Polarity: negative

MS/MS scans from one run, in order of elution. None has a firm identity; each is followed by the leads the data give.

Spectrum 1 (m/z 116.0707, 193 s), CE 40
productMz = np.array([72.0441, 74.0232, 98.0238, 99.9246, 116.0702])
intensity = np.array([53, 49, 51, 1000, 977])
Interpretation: Fragment formulas: 74.0232 C2H4NO2-, 72.0441 C3H6NO-. Likely formula C5H11NO2 ([M-H]-, ion C5H10NO2-). The spectrum may be mixed.

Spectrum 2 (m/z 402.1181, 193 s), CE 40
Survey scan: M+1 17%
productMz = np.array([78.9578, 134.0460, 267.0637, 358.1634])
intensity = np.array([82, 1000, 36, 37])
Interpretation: Likely formula C14H22N5O7P ([M-H]-, ion C14H21N5O7P-). Class: Purine nucleotides.

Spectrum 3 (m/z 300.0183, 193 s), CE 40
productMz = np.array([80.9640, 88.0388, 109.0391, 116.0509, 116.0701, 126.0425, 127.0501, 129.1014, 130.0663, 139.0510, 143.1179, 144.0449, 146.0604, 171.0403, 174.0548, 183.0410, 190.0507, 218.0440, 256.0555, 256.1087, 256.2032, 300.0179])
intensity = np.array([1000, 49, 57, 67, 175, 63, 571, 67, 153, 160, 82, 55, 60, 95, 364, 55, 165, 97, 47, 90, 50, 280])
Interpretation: Likely formula C11H11NO7S ([M-H]-, ion C11H10NO7S-). The spectrum may be mixed.

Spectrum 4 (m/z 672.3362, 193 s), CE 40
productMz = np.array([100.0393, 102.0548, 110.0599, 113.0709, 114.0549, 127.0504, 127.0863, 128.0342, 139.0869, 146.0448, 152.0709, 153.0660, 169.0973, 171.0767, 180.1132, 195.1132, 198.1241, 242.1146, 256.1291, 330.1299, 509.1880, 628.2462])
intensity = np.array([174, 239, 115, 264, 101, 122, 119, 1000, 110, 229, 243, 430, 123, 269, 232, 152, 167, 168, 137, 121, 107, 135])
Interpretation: Fragments with one fitting formula: 128.0342 C5H6NO3-, 113.0709 C5H9N2O-, 102.0548 C4H8NO2-. The spectrum may be mixed.

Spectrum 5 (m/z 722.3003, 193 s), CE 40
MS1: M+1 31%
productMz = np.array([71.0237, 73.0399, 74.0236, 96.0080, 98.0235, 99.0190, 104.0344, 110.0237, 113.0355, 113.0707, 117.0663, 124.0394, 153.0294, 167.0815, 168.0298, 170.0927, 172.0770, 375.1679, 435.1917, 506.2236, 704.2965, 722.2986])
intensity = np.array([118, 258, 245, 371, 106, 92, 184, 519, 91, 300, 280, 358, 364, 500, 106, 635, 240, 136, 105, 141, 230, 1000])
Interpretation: Fragments with one fitting formula: 113.0707 C5H9N2O-, 110.0237 C5H4NO2-, 96.0080 C4H2NO2-.

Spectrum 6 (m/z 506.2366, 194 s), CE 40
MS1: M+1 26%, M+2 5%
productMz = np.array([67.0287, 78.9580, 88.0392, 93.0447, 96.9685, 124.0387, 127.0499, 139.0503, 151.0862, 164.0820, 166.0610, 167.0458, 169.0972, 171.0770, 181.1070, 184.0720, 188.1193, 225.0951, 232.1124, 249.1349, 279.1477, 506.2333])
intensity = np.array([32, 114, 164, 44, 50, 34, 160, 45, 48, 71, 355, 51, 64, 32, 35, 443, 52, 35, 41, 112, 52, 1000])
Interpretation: Assigned ions: 184.0720 C7H10N3O3-, 166.0610 C7H8N3O2-. Likely formula C22H33N7O7 ([M-H]-, ion C22H32N7O7-).

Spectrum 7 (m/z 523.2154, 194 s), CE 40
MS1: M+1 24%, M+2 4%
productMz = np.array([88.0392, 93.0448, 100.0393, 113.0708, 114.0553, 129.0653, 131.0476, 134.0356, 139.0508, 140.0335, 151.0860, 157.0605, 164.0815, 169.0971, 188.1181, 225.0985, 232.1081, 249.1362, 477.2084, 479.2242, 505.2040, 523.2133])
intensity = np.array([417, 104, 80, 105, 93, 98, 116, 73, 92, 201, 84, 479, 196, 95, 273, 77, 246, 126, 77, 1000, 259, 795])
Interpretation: Losses from the precursor: H2O to 505.2040, CO2 to 479.2242. Fragments with one fitting formula: 114.0553 C5H8NO2-, 113.0708 C5H9N2O-, 88.0392 C3H6NO2-. Ranked ion formulas (unconfirmed): C22H31N6O9-, score 0.24.

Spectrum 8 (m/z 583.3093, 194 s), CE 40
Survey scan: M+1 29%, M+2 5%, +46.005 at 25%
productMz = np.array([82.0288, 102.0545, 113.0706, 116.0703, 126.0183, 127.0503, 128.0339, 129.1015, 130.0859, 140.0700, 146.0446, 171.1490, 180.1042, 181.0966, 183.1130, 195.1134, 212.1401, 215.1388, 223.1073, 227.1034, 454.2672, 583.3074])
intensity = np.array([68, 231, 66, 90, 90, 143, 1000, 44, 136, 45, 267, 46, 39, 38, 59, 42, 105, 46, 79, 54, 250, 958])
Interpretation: Losses from the precursor: C5H7NO3 to 454.2672. Fragments with one fitting formula: 128.0339 C5H6NO3-, 126.0183 C5H4NO3-, 102.0545 C4H8NO2-.

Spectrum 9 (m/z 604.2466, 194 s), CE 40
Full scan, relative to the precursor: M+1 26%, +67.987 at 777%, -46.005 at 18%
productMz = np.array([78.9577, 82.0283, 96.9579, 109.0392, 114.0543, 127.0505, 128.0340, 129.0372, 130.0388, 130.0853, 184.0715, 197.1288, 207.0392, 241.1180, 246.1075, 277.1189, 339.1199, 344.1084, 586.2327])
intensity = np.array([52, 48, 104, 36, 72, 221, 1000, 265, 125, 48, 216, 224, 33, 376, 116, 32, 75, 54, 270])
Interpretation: Losses from the precursor: H2O to 586.2327. The ion is C24H38N5O13-. This scan alone may not settle the call.

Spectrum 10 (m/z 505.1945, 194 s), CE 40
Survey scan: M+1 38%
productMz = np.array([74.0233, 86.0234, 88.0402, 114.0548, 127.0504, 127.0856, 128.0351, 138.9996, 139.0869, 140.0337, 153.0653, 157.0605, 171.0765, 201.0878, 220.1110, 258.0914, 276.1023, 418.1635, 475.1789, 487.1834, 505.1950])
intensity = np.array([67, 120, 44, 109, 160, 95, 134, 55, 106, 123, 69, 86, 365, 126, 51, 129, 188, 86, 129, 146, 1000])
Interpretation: Losses from the precursor: H2O to 487.1834, CH2O to 475.1789. Tentative composition C20H33N4O9S-. This scan alone may not settle the call.

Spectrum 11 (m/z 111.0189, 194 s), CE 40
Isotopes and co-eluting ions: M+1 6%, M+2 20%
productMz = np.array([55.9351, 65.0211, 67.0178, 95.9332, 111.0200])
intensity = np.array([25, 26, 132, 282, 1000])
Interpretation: Reads as inorganic or metal-containing ion. This scan alone may not settle the call.

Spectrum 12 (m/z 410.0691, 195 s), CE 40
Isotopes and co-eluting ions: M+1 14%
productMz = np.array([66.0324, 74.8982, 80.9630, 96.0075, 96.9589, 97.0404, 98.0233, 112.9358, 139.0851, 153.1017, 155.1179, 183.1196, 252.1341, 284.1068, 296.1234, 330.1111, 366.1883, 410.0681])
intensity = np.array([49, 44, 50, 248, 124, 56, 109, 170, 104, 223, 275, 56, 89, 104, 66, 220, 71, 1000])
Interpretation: Losses from the precursor: SO3 to 330.1111. Fragments with one fitting formula: 97.0404 C4H5N2O-. Ranked ion formulas (unconfirmed): C13H20N3O8S2-, score 0.19.

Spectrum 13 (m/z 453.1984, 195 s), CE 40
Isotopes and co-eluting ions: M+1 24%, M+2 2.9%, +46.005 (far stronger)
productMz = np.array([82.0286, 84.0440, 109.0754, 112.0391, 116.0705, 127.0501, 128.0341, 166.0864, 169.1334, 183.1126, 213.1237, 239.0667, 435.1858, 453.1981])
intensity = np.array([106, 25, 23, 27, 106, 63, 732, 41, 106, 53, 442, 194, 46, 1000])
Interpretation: Probably not a sample metabolite as such: magnesium adduct ion, MgC18H36NO8Cl-.

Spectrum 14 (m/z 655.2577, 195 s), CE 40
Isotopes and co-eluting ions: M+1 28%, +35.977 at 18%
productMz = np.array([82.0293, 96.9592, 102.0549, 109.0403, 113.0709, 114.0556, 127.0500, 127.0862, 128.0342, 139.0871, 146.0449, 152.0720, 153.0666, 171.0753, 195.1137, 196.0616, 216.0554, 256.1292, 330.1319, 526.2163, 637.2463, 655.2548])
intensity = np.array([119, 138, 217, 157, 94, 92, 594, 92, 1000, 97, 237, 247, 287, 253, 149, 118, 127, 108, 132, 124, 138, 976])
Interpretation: Losses from the precursor: H2O to 637.2463. Fragments: 128.0342 C5H6NO3-, 127.0500 C5H7N2O2-. Likely formula C27H40N6O13 ([M-H]-, ion C27H39N6O13-).
Structure candidates for C27H40N6O13 [M-H]-, most likely first: CC(C)C(NC(=O)C(CC(=O)O)NC(=O)C1CCC(=O)N1)C(=O)N1CCCC1C(=O)NC(CO)C(=O)NC(CCC(=O)O)C(=O)O (in silico), p=11% | other, p=89%

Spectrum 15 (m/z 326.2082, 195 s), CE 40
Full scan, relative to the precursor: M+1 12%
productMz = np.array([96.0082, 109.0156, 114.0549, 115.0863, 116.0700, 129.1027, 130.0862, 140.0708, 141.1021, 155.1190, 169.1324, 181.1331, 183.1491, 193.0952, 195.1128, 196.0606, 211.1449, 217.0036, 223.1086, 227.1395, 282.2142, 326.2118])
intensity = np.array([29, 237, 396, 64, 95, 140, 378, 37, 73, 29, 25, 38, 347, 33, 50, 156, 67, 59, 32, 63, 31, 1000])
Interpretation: Ranked ion formulas (unconfirmed): C16H28N3O4-, score 0.62. Top candidate: [M-H]- of C16H29N3O4. If C16H28N3O4-: fragments: 196.0606 C9H10NO4-, 183.1491 C10H19N2O-, 130.0862 C6H12NO2-, 114.0549 C5H8NO2-. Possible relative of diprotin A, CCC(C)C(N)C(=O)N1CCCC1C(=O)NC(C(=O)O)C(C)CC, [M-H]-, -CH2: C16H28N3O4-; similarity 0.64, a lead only.

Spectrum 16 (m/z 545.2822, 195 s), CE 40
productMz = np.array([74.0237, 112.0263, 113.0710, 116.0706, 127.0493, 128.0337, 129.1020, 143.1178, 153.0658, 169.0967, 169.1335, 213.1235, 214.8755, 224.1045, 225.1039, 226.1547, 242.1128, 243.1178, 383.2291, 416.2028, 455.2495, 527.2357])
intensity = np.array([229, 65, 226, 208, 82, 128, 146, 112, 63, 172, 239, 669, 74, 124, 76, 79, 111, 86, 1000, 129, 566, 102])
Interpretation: Losses from the precursor: C6H10O5 to 383.2291. Peaks explained: 455.2495 C21H35N4O7-, 213.1235 C10H17N2O3-. Likely formula C24H42N4O10 ([M-H]-, ion C24H41N4O10-). The spectrum may be mixed.

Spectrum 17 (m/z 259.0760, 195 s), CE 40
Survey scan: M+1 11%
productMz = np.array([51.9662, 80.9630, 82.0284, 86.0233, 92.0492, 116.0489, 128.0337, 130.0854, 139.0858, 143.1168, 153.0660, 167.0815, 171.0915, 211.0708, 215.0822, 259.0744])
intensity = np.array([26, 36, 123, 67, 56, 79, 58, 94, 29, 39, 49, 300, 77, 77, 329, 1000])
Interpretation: Losses from the precursor: CH4S to 211.0708. Assigned ions: 167.0815 C8H11N2O2-, 130.0854 C6H12NO2-, 82.0284 C4H4NO-. The ion is C10H15N2O4S-. Class: Carboxylic acids and derivatives.

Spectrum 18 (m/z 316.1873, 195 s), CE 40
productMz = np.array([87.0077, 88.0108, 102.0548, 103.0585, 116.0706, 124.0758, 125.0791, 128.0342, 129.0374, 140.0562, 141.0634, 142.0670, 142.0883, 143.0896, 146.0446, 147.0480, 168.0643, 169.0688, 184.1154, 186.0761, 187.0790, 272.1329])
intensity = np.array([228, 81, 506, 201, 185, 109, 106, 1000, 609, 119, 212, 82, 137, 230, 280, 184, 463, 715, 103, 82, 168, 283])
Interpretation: Tentative composition C14H26N3O5-. This spectrum alone may not be enough to confirm it. The spectrum may be mixed.
Structure candidates for C14H27N3O5 [M-H]-, most likely first: Ser-Val-Ile, CCC(C)C(NC(=O)C(NC(=O)C(N)CO)C(C)C)C(=O)O, p=8% | Ser-Val-Leu, CC(C)CC(NC(=O)C(NC(=O)C(N)CO)C(C)C)C(=O)O, p=5% | other, p=87%

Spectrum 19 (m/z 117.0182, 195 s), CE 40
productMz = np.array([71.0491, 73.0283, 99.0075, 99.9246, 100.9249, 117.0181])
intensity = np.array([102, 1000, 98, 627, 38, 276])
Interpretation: Losses from the precursor: CO2 to 73.0283. Assigned ions: 99.0075 C4H3O3-, 73.0283 C3H5O2-. [M-H]- of C4H6O4; best candidate, uncertain: Succinic acid, O=C(O)CCC(=O)O. The spectrum may be mixed.
Structure candidates for C4H6O4 [M-H]-, most likely first: Succinic acid, O=C(O)CCC(=O)O, p=65% | other, p=35%

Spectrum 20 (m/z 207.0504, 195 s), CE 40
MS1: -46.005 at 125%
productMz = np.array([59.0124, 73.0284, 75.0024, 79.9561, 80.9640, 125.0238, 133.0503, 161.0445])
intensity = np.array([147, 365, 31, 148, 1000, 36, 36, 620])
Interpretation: Losses from the precursor: CH2O2 to 161.0445. Main product ions: 161.0445 C6H9O5-, 73.0284 C3H5O2-, 59.0124 C2H3O2-. The ion is C7H11O7-.

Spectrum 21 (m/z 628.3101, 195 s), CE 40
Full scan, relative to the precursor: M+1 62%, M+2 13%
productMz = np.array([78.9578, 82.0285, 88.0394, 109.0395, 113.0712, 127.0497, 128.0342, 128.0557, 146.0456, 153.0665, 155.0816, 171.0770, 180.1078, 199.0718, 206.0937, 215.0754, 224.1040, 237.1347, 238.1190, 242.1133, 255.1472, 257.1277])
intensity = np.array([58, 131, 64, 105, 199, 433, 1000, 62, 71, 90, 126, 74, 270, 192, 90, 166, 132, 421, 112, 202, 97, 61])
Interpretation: Fragments with one fitting formula: 128.0342 C5H6NO3-, 113.0712 C5H9N2O-, 109.0395 C5H5N2O-.

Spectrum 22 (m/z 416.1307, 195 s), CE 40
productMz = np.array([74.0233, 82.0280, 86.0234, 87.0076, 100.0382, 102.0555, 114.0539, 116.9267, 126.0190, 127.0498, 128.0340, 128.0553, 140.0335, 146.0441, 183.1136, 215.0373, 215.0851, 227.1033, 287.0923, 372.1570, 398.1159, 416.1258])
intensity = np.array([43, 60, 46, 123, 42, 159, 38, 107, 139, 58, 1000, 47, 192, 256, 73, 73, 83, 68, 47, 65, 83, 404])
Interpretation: Fragments: 146.0441 C5H8NO4-, 140.0335 C6H6NO3-, 128.0340 C5H6NO3-. Likely formula C16H23N3O10 ([M-H]-, ion C16H22N3O10-). The spectrum may be mixed.
